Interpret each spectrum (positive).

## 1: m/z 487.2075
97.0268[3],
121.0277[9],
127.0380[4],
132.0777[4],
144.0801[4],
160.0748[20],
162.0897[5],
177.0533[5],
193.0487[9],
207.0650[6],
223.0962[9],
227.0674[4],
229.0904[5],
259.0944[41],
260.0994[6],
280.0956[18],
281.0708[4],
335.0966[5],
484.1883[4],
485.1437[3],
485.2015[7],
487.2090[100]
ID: Fragments with one fitting formula: 144.0801 C10H10N+, 127.0380 C6H7O3+. It comes off at 1.9 min.

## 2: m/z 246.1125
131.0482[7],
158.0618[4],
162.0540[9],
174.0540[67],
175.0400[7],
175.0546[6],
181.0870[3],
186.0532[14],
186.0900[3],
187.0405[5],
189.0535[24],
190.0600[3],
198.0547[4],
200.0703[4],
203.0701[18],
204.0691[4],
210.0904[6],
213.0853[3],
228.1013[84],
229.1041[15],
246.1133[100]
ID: Candidate ion formulas, none certain: C14H16NO3+ (52% of fragment height). The first would be C14H15NO3 as [M+H]+. If C14H16NO3+: main product ions: 228.1013 C14H14NO2+, 210.0904 C14H12NO+, 203.0701 C12H11O3+, 200.0703 C12H10NO2+, 198.0547 C12H8NO2+, 189.0535 C11H9O3+, 186.0532 C11H8NO2+, 174.0540 C10H8NO2+, 162.0540 C9H8NO2+, 131.0482 C9H7O+. Neutral losses: H2O to 228.1013. It comes off at 2.1 min.

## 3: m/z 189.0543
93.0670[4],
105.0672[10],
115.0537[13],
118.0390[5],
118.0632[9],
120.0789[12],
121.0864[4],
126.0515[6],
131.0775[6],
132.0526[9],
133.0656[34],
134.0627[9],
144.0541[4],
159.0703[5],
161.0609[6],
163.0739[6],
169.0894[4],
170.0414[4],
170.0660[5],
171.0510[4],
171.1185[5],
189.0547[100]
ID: Neutral losses: C2H2O3 to 115.0537. Fragments with one fitting formula: 115.0537 C9H7+. It comes off at 1.9 min.

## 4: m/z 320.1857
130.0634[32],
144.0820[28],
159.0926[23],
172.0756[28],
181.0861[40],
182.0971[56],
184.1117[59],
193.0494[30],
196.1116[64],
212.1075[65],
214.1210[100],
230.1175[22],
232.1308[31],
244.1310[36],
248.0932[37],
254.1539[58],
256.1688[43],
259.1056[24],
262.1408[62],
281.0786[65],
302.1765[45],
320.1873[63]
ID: Neutral losses: CH2O2 + H2O to 256.1688. It comes off at 2.0 min.

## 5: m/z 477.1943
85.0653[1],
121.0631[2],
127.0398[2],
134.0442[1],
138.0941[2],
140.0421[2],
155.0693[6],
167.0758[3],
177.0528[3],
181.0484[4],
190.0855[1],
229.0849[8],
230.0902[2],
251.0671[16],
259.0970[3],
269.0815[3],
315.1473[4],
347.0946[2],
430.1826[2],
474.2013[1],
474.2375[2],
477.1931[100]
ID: Fragments with one fitting formula: 155.0693 C8H11O3+. It comes off at 1.7 min.

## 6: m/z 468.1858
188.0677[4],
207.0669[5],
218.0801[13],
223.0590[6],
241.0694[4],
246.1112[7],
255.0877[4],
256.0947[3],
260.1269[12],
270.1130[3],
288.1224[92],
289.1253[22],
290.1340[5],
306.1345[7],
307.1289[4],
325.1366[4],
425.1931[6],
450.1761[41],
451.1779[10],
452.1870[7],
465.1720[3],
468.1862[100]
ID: Likely formula C22H29NO10 ([M+H]+, ion C22H30NO10+). It comes off at 2.3 min.
Peak formulas, by exact mass: m/z 218.0801 C12H12NO3+; m/z 223.0590 C11H11O5+; m/z 246.1112 C14H16NO3+; m/z 260.1269 C15H18NO3+; m/z 288.1224 C16H18NO4+; m/z 468.1862 C22H30NO10+ precursor

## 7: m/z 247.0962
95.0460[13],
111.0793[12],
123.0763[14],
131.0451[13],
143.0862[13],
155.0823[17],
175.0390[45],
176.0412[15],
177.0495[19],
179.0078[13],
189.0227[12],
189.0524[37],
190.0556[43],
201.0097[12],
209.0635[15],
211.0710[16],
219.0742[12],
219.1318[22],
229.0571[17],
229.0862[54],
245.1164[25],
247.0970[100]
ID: Neutral losses: H2O to 229.0862. It comes off at 2.5 min.

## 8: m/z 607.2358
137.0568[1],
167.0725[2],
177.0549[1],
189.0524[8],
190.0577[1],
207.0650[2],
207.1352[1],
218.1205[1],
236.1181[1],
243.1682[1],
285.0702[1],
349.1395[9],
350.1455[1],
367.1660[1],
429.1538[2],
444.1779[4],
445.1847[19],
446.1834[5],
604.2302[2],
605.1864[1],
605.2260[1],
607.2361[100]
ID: Tentative composition C28H40NaO13+. This scan alone may not settle the call. It comes off at 2.2 min.
Peak formulas, by exact mass: m/z 137.0568 C6H10NaO2+; m/z 207.0650 C11H11O4+; m/z 207.1352 C11H20NaO2+; m/z 349.1395 C20H22NaO4+; m/z 445.1847 C24H29O8+; m/z 607.2361 C28H40NaO13+ precursor
Ranked candidates for C28H40O13 [M+Na]+: COc1cc(CC(CO)C(COC2OC(CO)C(O)C(O)C2O)Cc2cc(OC)c(O)c(OC)c2)cc(OC)c1O 0.14; COc1cc(CC(CO)C(CO)Cc2cc(OC)c(OC3OC(CO)C(O)C(O)C3O)c(OC)c2)cc(OC)c1O 0.08; something else 0.78

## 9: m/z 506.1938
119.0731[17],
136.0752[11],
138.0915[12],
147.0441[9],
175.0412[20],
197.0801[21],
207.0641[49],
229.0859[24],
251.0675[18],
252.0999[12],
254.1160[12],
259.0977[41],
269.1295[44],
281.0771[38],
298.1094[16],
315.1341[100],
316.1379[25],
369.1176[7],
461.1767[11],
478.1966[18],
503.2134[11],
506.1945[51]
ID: Neutral losses: CO to 478.1966. Fragments with one fitting formula: 136.0752 C8H10NO+. It comes off at 1.8 min.

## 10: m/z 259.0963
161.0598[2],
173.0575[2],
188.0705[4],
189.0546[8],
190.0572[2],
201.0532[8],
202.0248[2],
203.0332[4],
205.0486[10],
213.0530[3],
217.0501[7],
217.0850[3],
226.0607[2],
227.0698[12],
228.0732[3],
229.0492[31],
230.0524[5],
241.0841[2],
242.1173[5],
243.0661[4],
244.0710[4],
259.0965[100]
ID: Likely formula C15H14O4 ([M+H]+, ion C15H15O4+). Likely class: Coumarins and derivatives. It comes off at 2.6 min.
Peak formulas, by exact mass: m/z 161.0598 C10H9O2+; m/z 201.0532 C12H9O3+; m/z 203.0332 C11H7O4+; m/z 205.0486 C11H9O4+; m/z 213.0530 C13H9O3+; m/z 217.0850 C13H13O3+; m/z 227.0698 C14H11O3+; m/z 229.0492 C13H9O4+; m/z 241.0841 C15H13O3+; m/z 244.0710 C14H12O4+•; m/z 259.0965 C15H15O4+ precursor
Ranked candidates for C15H14O4 [M+H]+: Xanthoxyletin, COc1c2c(cc3oc(=O)ccc13)OC(C)(C)C=C2 0.24; 5-Methoxyseselin, COc1cc2c(c3oc(=O)ccc13)C=CC(C)(C)O2 0.07; something else 0.69

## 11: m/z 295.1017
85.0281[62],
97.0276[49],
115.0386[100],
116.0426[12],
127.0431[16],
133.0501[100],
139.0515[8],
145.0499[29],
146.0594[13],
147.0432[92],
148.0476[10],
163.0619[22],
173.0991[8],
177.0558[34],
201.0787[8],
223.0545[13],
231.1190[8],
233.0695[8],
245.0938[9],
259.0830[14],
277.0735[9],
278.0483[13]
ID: Likely formula C11H18O9 ([M+H]+, ion C11H19O9+). It comes off at 1.7 min.
Peak formulas, by exact mass: m/z 85.0281 C4H5O2+; m/z 97.0276 C5H5O2+; m/z 115.0386 C5H7O3+; m/z 147.0432 C9H7O2+

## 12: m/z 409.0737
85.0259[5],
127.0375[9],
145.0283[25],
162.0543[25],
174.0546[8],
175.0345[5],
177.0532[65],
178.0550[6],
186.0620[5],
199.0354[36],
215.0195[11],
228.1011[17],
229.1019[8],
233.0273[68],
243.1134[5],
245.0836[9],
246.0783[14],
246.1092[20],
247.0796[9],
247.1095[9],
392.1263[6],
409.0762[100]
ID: Unknown. It comes off at 1.7 min.

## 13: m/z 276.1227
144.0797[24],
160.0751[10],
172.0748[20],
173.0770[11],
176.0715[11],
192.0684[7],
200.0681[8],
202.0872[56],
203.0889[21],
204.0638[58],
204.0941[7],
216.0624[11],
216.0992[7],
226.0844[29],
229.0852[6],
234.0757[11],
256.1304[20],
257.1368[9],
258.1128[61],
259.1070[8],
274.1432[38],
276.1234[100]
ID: Neutral losses: C3H6 to 234.0757, C5H8O4 to 144.0797. Fragments with one fitting formula: 144.0797 C10H10N+. It comes off at 2.2 min.

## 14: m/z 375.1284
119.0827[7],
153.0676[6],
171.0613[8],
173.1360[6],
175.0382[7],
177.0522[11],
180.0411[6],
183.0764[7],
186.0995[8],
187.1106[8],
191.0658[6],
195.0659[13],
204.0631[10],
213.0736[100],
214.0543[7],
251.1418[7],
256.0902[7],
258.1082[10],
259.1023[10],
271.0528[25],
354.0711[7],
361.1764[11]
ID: Tentative composition C16H23O10+. This scan alone may not settle the call. Some main peaks are unassigned, so the spectrum may be mixed. It comes off at 2.3 min.

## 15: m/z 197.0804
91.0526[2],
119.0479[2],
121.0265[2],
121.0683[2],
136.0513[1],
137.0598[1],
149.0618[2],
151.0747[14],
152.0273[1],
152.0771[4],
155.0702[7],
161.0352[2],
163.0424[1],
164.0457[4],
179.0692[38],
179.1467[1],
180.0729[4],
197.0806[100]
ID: Tentative composition C10H13O4+. Possibly formed in the source. It comes off at 2.5 min.
Peak formulas, by exact mass: m/z 119.0479 C8H7O+; m/z 151.0747 C9H11O2+; m/z 155.0702 C8H11O3+; m/z 164.0457 C9H8O3+•; m/z 179.0692 C10H11O3+; m/z 197.0806 C10H13O4+ precursor

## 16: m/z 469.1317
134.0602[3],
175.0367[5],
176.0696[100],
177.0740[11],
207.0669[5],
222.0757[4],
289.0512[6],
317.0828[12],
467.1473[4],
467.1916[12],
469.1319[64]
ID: Tentative composition C19H26NaO12+. This scan alone may not settle the call. It comes off at 1.7 min.

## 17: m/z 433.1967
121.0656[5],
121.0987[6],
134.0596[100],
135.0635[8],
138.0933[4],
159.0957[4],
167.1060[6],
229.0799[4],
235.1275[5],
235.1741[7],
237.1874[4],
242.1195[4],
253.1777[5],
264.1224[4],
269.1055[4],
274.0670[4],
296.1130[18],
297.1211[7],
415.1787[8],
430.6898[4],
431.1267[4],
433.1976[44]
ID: Likely formula C22H28N2O7 ([M+H]+, ion C22H29N2O7+). Likely class: Benzene and substituted derivatives. This scan alone may not settle the call. It comes off at 2.5 min.
Peak formulas, by exact mass: m/z 134.0596 C8H8NO+; m/z 167.1060 C10H15O2+; m/z 235.1275 C9H19N2O5+; m/z 253.1777 C15H25O3+; m/z 264.1224 C14H18NO4+; m/z 269.1055 C19H13N2+; m/z 296.1130 C17H16N2O3+•; m/z 297.1211 C17H17N2O3+; m/z 433.1976 C22H29N2O7+ precursor
Ranked candidates for C22H28N2O7 [M+H]+: CNc1ccccc1C(=O)OCC1OC(Oc2ccc(CCN)cc2)C(O)C(O)C1O (in silico) 0.16; something else 0.84

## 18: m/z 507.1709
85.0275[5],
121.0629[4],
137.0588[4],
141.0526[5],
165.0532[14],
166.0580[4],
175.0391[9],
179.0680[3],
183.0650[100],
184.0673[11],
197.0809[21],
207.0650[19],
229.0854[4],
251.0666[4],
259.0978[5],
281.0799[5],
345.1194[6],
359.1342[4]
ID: Neutral losses: C12H20O10 to 183.0650. Fragments with one fitting formula: 85.0275 C4H5O2+. It comes off at 1.9 min.

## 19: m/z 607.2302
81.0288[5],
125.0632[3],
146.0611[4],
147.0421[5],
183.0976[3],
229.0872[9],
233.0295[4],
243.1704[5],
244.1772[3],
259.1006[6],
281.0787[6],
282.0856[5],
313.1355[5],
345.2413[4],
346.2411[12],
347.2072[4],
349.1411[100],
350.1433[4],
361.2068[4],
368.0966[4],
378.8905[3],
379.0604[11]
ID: Likely formula C35H36O8 ([M+Na]+, ion C35H36NaO8+). This scan alone may not settle the call. It comes off at 0.8 min.
Peak formulas, by exact mass: m/z 243.1704 C15H24NaO+; m/z 281.0787 C17H13O4+; m/z 349.1411 C22H21O4+

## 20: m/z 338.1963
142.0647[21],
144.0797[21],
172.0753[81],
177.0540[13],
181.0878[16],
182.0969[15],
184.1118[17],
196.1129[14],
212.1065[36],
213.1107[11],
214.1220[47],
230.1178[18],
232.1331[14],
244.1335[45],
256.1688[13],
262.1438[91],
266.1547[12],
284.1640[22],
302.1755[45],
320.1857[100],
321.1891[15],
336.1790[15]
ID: Tentative composition C18H28NO5+. It comes off at 2.0 min.

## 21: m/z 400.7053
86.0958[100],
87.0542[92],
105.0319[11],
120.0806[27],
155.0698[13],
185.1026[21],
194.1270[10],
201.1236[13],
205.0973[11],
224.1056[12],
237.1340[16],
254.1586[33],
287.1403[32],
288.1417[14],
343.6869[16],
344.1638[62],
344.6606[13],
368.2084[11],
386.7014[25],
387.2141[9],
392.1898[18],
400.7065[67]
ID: Fragments with one fitting formula: 155.0698 C8H11O3+, 120.0806 C8H10N+, 86.0958 C5H12N+. It comes off at 2.3 min.

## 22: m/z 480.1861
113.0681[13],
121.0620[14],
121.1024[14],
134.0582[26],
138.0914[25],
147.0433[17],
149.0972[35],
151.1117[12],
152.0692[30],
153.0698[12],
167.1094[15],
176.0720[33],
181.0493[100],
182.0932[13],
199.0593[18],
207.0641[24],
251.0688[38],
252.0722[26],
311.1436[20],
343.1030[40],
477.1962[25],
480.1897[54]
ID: Not annotated. It comes off at 1.8 min.

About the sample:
Sample origin: Citrus sinensis
Mass spectrometer: maXis 4G
Preparation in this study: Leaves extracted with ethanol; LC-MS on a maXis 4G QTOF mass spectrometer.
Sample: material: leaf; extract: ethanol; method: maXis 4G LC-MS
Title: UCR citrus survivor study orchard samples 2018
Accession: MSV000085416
